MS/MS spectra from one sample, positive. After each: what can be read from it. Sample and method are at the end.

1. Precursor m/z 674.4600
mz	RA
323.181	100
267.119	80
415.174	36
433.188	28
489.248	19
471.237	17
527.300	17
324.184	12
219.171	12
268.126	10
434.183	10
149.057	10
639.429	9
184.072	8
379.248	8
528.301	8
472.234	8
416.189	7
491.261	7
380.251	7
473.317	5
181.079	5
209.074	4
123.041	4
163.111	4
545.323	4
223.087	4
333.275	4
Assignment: Best ion formula, uncertain: C39H64NO8+. A better scan would help confirm this. It comes off at 8.4 min.

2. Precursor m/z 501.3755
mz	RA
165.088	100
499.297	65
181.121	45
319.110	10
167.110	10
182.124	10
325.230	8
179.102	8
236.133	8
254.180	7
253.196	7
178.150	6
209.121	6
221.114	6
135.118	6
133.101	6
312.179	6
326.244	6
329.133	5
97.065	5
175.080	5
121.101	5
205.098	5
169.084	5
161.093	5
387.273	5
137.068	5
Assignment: By mass alone: 135.118 C10H15+, 133.101 C10H13+, 121.101 C9H13+. Formula: undetermined. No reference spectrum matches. It comes off at 8.5 min.

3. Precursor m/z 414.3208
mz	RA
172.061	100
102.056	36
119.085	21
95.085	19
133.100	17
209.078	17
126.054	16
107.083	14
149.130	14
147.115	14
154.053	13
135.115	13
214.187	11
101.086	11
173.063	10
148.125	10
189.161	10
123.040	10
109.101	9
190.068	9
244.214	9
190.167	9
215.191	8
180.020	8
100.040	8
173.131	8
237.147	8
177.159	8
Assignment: By mass alone: 133.100 C10H13+, 119.085 C9H11+, 109.101 C8H13+, 102.056 C4H8NO2+, 100.040 C4H6NO2+, 95.085 C7H11+. Formula: undetermined. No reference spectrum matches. It comes off at 8.5 min.

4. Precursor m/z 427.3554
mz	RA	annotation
165.090	100	C10H13O2+
149.098	21
191.105	21	C12H15O2+
205.121	16	C13H17O2+
137.097	16	C9H13O+
187.146	14
135.081	11	C9H11O+
189.172	10
161.136	10
177.089	8	C11H13O2+
189.128	7	C13H17O+
203.104	7
147.117	7	C11H15+
311.298	7
175.152	7
237.112	7
151.076	7	C9H11O2+
173.130	7
215.143	7	C15H19O+
160.091	6
181.087	6
107.048	5	C7H7O+
190.100	5
185.127	5
122.032	5
137.065	5
131.085	5	C10H11+
196.093	5
Assignment: C29H47O2+; most likely C29H46O2 as [M+H]+. No structure assigned. Likely class: Prenol lipids. (p = 0.73). It comes off at 8.6 min.

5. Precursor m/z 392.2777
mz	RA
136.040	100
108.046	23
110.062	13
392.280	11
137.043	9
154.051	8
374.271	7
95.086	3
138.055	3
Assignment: Best ion formula, uncertain: C23H38NO4+. A better scan would help confirm this. It comes off at 8.7 min.

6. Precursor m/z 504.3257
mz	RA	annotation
504.328	100	C27H47NNaO6+ precursor
236.124	37	C11H19NNaO3+
444.307	33	C25H43NNaO4+ loss of C2H4O2
190.123	19	C12H16NO+
254.137	16
332.182	14	C17H27NNaO4+ loss of C10H20O2
392.204	12	C19H31NNaO6+ loss of C8H16
445.307	10
208.131	9
216.099	9	C11H15NNaO2+
255.139	8
181.121	8
252.123	7	C13H18NO4+
218.114	7	C11H17NNaO2+
163.108	6	C9H16NaO+
180.139	6	C11H18NO+
388.249	6
191.120	6
276.120	5
502.306	5
237.134	5	C10H21O6+
502.329	5
162.125	5	C9H17NNa+
181.085	5	C10H13O3+
393.212	4	C19H32NNaO6+•
207.093	4
305.168	4
137.054	4
Assignment: Best ion formula, uncertain: C27H47NNaO6+. (p = 0.61). It comes off at 8.7 min.

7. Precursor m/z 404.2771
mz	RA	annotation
136.038	100	C7H6NO2+
95.087	26
404.278	23	C24H38NO4+ precursor
154.050	20	C7H8NO3+
110.061	18	C6H8NO+
137.058	17	C8H9O2+
137.041	17
120.081	16	C8H10N+
108.043	11	C6H6NO+
235.124	9
178.093	9
369.265	7
155.012	6
386.276	6
124.084	6
107.055	6
164.030	6
179.056	5
83.090	5
122.085	5
177.090	5	C11H13O2+
304.200	5
236.130	5
110.101	5
360.299	5
235.298	4
387.270	4
Assignment: Best ion formula, uncertain: C24H38NO4+. (p = 0.82). It comes off at 8.7 min.

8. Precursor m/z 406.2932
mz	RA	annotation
136.039	100	C7H6NO2+
406.290	23	C24H40NO4+ precursor
108.044	18	C6H6NO+
154.048	11
109.101	8	C8H13+
138.053	6	C7H8NO2+
362.300	5
95.087	5
206.081	5	C11H12NO3+
121.105	5
388.278	5
110.060	4
207.096	3
137.097	3
248.126	3
92.045	3
Assignment: C24H40NO4+; most likely C24H39NO4 as [M+H]+. No structure assigned. (p = 0.78). It comes off at 8.9 min.

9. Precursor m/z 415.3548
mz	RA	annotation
151.075	100	C9H11O2+
191.106	25	C12H15O2+
255.210	15	C19H27+ loss of C9H20O2
152.080	10
177.090	6	C11H13O2+
123.081	5
161.135	4
273.217	4
95.085	4
176.085	4
Assignment: Best ion formula, uncertain: C28H47O2+. Likely class: Prenol lipids. (p = 0.87). It comes off at 9.1 min.
Structure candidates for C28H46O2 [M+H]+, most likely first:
CC(C)=CCCC(C)CCCC(C)CCCC1(C)CCc2cc(O)c(C)c(C)c2O1 (28%)
CC(C)=CCCC(C)CCCC(C)CCCC1(C)CCc2c(C)c(O)cc(C)c2O1 (13%)
not listed (59%)

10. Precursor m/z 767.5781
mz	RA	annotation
357.280	100	C24H37O2+
358.281	20
355.266	17
730.562	8
339.269	7	C24H35O+
359.293	7	C24H39O2+
374.277	7
237.108	7
351.212	7	C27H27+
407.275	6
197.075	5
403.194	5
249.144	5
765.542	5
245.160	5
439.230	5
195.134	5
179.060	4
203.176	4
356.274	4
138.056	4
205.129	4
203.152	4
321.252	4
363.200	4
211.092	4
99.082	4
215.173	4
Assignment: C48H79O7+; most likely C48H78O7 as [M+H]+. No structure assigned. Likely class: Steroids and steroid derivatives. (p = 0.82). It comes off at 9.1 min.
Structure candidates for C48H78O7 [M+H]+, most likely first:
CC(CCC(=O)OC1CCC2(C)C(C1)CC(O)C1C2CCC2(C)C(C(C)CCC(=O)O)CCC12)C1CCC2C3C(O)CC4CC(O)CCC4(C)C3CCC12C (14%)
CC(CCC(=O)OC1CCC2(C)C(CCC3C2CC(O)C2(C)C(C(C)CCC(=O)O)CCC32)C1)C1CCC2C3CCC4CC(O)CCC4(C)C3CC(O)C12C (7%)
CC(CCC(=O)O)C1CCC2C3C(O)CC4CC(OC(=O)CCC(C)C5CCC6C7CCC8CC(O)CCC8(C)C7CC(O)C56C)CCC4(C)C3CCC12C (3%)
CC(CCC(=O)OC1CCC2(C)C(CCC3C2CC(O)C2(C)C(C(C)CCC(=O)O)CCC32)C1)C1CCC2C3C(O)CC4CC(O)CCC4(C)C3CCC12C (3%)
not listed (73%)

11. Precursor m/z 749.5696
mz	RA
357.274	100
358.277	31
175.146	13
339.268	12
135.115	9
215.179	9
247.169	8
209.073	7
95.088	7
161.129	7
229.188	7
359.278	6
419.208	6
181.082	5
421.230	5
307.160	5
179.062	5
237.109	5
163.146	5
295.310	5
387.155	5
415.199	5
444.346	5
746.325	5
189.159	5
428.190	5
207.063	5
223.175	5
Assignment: Best ion formula, uncertain: C48H77O6+. Some main peaks are unassigned, so the spectrum may be mixed. It comes off at 9.1 min.

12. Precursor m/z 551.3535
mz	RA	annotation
185.080	100	C9H13O4+
551.357	63	C29H52NaO8+ precursor
139.075	41	C8H11O2+
167.069	31	C9H11O3+
121.064	19	C8H9O+
379.212	17
549.335	16
491.335	16
439.236	15
183.066	10
437.221	10
207.065	7	C11H11O4+
186.087	7
492.333	7
323.143	6
211.093	6	C9H16NaO4+
123.042	6
548.390	5
279.117	5
291.160	5	C17H23O4+
109.063	5	C5H10NaO+
440.225	4
235.099	4
205.131	4
320.192	4
419.358	4
149.057	4
227.094	4
Assignment: C29H52NaO8+; most likely C29H52O8 as [M+Na]+. No structure assigned. (p = 0.81). It comes off at 9.4 min.

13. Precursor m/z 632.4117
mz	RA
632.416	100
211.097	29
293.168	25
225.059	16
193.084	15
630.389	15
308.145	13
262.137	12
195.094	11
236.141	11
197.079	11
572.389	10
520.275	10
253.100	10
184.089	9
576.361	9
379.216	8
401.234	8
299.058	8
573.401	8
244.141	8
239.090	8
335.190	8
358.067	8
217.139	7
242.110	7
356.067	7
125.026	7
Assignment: Neutral losses: C2H4O2 to 572.389. Formula: undetermined. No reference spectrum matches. It comes off at 9.4 min.

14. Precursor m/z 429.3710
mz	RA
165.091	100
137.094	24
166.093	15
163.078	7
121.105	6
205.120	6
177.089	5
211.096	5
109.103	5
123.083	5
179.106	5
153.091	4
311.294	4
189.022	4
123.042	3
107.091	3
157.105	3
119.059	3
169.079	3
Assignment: Candidate ion formulas, none certain: C29H49O2+ (score 0.73, explains 47%). If C29H49O2+: assigned ions: 311.294 C20H39O2+, 205.120 C13H17O2+, 179.106 C11H15O2+, 165.091 C10H13O2+, 153.091 C9H13O2+, 137.094 C9H13O+. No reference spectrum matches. It comes off at 9.4 min.

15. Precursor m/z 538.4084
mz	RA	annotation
236.126	100	C13H18NO3+
181.121	95	C11H17O2+
208.131	41	C12H18NO2+
237.129	20
234.109	20
181.084	13	C10H13O3+
295.117	10	C15H19O6+
209.082	9
195.098	9
254.139	9	C13H20NO4+
197.079	9	C10H13O4+
137.098	8
122.101	8
235.133	7	C14H19O3+
211.092	7
123.082	7
206.112	7
179.078	7
293.134	7
209.129	7
265.096	7
223.095	6	C12H15O4+
151.147	6	C11H19+
267.087	6	C13H15O6+
216.104	6
221.079	6	C12H13O4+
221.111	6
123.042	6
Assignment: Best ion formula, uncertain: C31H56NO6+. (p = 0.54). It comes off at 9.5 min.

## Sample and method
Instrument: maXis
Study design: Fecal sample LC-MS/MS data from patients with varying inflammatory bowel disease severity.
Run type: blank
Title: IBD Severity
Keywords: IBD
Repository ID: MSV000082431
